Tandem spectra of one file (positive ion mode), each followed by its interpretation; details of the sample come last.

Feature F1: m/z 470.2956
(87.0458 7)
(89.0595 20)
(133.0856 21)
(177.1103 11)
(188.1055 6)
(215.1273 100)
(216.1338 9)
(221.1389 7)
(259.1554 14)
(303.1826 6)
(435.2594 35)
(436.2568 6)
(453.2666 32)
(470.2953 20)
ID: Ion C21H44NO10+, likely [M+NH4]+ of C21H40O10; structure open. Estimated probability 0.88. It comes off at 226 s.
Structure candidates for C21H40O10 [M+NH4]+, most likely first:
O=C(O)CCCCCCCC(=O)OCCOCCOCCOCCOCCOCCO (in silico): 0.17
something else: 0.83
Peak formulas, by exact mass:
m/z 89.0595 C4H9O2+
m/z 133.0856 C6H13O3+
m/z 188.1055 C12H14NO+
m/z 215.1273 C11H19O4+
m/z 221.1389 C10H21O5+
m/z 435.2594 C21H39O9+ loss of H2O + NH3
m/z 453.2666 C21H41O10+ loss of NH3
m/z 470.2953 C21H44NO10+ precursor

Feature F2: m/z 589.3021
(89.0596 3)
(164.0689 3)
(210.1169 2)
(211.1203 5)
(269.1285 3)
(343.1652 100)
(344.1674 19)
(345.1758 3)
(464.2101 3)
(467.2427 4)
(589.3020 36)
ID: Tentatively C=CC1=C(C)C(CC2=NC(=Cc3[nH]c(CC4NC(=O)C(C)=C4CC)c(C)c3CCC(=O)O)C(CCC(=O)O)=C2C)NC1=O (C33H40N4O6, [M+H]+). Likely class: Tetrapyrroles and derivatives. Estimated probability 0.58. It comes off at 227 s.
Structure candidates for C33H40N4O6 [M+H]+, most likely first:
C=CC1=C(C)C(CC2=NC(=Cc3[nH]c(CC4NC(=O)C(C)=C4CC)c(C)c3CCC(=O)O)C(CCC(=O)O)=C2C)NC1=O: 0.58
something else: 0.42
Peak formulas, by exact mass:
m/z 343.1652 C19H23N2O4+
m/z 589.3020 C33H41N4O6+ precursor

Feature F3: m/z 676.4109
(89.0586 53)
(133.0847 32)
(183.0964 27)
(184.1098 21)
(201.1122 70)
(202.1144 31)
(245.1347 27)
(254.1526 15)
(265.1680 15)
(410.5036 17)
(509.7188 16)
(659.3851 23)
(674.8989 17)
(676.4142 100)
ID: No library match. No formula scored well. Neutral losses: NH3 to 659.3851. By mass alone: 89.0586 C4H9O2+. It comes off at 227 s.

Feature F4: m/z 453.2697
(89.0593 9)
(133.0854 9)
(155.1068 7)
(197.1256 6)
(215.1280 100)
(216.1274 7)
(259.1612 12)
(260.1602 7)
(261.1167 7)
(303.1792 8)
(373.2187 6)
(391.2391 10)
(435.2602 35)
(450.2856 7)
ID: Ion C21H41O10+, likely [M+H]+ of C21H40O10; structure open. A better scan would help confirm this. Estimated probability 0.77. It comes off at 228 s.
Structure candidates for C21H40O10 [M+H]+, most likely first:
O=C(O)CCCCCCCC(=O)OCCOCCOCCOCCOCCOCCO (in silico): 0.15
something else: 0.85
Peak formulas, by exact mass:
m/z 89.0593 C4H9O2+
m/z 133.0854 C6H13O3+
m/z 155.1068 C9H15O2+
m/z 215.1280 C11H19O4+
m/z 303.1792 C15H27O6+
m/z 435.2602 C21H39O9+ loss of H2O

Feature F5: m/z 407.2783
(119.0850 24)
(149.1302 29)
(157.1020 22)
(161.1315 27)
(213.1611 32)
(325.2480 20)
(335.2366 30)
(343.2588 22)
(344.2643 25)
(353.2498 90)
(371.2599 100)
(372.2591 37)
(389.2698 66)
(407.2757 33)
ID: Composition C24H39O5+; not identified further. A better scan would help confirm this. It comes off at 228 s.

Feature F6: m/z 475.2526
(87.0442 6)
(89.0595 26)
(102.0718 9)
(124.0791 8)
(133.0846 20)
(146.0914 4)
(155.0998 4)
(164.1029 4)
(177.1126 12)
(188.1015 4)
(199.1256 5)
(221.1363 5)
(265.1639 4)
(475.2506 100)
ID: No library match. No formula scored well. By mass alone: 146.0914 C5H12N3O2+, 89.0595 C4H9O2+, 87.0442 C4H7O2+. It comes off at 228 s.

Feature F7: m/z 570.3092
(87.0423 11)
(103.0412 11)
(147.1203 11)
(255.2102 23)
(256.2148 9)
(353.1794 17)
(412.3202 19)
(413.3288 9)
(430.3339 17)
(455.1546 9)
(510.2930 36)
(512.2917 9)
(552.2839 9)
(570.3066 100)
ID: Composition C29H48NO8S+; not identified further. A better scan would help confirm this. It comes off at 228 s.

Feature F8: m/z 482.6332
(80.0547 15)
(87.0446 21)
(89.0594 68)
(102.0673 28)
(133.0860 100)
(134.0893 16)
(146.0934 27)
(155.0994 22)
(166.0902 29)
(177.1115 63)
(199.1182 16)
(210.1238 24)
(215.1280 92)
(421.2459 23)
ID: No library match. No formula scored well. By mass alone: 133.0860 C6H13O3+, 89.0594 C4H9O2+, 87.0446 C4H7O2+. It comes off at 228 s.

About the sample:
Organism: Homo sapiens
Instrument: maXis
Study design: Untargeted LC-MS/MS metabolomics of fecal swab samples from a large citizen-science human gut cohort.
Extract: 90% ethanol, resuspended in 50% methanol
Clinical group: unhealthy (not otherwise specified)
Material: feces
Study: AmericanGut3K dataset
Keywords: Fecal
